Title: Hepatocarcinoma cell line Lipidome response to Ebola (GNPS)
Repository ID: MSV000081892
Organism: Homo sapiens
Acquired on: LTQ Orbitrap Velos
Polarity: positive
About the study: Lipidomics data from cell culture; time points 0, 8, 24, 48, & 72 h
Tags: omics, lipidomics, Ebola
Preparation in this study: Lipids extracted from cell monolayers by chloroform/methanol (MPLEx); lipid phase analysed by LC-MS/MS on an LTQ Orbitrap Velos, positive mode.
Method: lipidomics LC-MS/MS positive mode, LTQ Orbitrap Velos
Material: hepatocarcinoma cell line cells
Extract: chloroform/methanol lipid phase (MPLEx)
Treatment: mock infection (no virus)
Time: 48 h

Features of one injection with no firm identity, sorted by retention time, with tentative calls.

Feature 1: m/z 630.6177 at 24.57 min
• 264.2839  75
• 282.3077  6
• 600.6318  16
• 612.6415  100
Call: Ion formula C42H80NO2+; adduct and structure open. A better scan would help confirm this. Some main peaks are unassigned, so the spectrum may be mixed.

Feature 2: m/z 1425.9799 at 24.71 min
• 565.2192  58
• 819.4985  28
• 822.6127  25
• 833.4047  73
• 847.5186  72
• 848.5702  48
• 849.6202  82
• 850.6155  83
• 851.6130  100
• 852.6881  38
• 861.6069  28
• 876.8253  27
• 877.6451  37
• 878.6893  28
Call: Ion formula probably C77H144NaO17P2+. A better scan would help confirm this. Some main peaks are unassigned, so the spectrum may be mixed.

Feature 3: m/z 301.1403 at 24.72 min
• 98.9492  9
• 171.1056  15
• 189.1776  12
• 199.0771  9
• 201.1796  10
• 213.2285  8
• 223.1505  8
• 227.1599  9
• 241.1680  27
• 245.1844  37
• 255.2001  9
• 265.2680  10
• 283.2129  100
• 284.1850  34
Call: Ion formula probably C16H22NaO4+. A better scan would help confirm this. Some main peaks are unassigned, so the spectrum may be mixed.

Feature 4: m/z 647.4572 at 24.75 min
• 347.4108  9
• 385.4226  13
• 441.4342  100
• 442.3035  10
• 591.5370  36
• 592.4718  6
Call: Ion formula C42H64O3P+; adduct and structure open. A better scan would help confirm this.

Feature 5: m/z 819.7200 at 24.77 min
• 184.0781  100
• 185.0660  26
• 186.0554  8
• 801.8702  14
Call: Ion formula probably C47H98N2O6P+. The selected precursor is its M+2 isotope peak.

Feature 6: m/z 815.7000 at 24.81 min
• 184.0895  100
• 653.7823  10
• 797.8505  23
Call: Likely the lipid SM 42:1;O2 (C47H95N2O6P, [M+H]+). A better scan would help confirm this.

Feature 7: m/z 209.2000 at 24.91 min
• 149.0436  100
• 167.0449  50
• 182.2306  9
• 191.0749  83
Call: Ion formula probably C13H25N2+. A better scan would help confirm this. Some main peaks are unassigned, so the spectrum may be mixed.

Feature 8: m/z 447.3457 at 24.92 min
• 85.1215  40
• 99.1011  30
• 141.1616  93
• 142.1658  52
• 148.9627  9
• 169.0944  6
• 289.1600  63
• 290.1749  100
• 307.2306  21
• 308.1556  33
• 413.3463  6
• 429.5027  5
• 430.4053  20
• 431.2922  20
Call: Ion formula probably C28H47O4+. Some main peaks are unassigned, so the spectrum may be mixed.

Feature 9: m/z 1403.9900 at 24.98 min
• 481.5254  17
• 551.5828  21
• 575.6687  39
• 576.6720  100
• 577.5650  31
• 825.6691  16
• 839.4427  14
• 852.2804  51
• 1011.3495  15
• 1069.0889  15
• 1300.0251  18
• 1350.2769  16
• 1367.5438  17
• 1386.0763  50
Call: Ion formula probably C77H145O17P2+. Another ion of the same compound would help confirm this. Some main peaks are unassigned, so the spectrum may be mixed.

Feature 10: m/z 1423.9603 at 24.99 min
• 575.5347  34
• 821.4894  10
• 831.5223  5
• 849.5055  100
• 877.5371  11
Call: Ion formula probably C77H142NaO17P2+. A better scan would help confirm this. Some main peaks are unassigned, so the spectrum may be mixed.

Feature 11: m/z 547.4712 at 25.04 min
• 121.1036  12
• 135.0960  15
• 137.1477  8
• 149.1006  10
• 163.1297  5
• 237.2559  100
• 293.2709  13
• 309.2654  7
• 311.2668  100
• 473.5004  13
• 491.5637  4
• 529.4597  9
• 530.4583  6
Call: Ion formula probably C35H63O4+.

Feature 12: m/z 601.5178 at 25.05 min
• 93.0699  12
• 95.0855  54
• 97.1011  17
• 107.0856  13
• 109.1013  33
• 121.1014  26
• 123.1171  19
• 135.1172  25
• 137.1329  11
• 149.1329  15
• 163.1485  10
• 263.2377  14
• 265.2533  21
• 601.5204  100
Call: Ion formula probably C39H69O4+.
Assigned peaks: 93.0699 = C7H9+ | 95.0855 = C7H11+ | 97.1011 = C7H13+ | 107.0856 = C8H11+ | 109.1013 = C8H13+ | 121.1014 = C9H13+ | 123.1171 = C9H15+ | 135.1172 = C10H15+ | 137.1329 = C10H17+ | 149.1329 = C11H17+ | 163.1485 = C12H19+ | 263.2377 = C18H31O+ | 265.2533 = C18H33O+ | 601.5204 = C39H69O4+ (precursor)

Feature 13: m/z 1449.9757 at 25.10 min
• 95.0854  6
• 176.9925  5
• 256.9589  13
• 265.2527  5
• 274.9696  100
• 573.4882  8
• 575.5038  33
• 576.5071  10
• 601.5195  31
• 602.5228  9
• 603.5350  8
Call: Ion formula probably C79H144NaO17P2+.
Assigned peaks: 95.0854 = C7H11+ | 176.9925 = C3H7NaO5P+ | 256.9589 = C3H8NaO8P2+ | 265.2527 = C18H33O+ | 274.9696 = C3H10NaO9P2+

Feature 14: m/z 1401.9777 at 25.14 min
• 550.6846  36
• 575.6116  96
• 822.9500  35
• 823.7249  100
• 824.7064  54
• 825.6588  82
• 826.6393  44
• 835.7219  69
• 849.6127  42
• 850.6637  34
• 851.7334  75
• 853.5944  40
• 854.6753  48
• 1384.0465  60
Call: Ion formula probably C77H143O17P2+. Another ion of the same compound would help confirm this. Some main peaks are unassigned, so the spectrum may be mixed.

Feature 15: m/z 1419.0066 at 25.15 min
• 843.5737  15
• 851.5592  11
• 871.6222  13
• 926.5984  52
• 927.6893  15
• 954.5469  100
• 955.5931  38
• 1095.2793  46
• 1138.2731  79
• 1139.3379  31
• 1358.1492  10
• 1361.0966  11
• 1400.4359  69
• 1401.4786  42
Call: Ion formula probably C77H146NO17P2+. Another ion of the same compound would help confirm this.
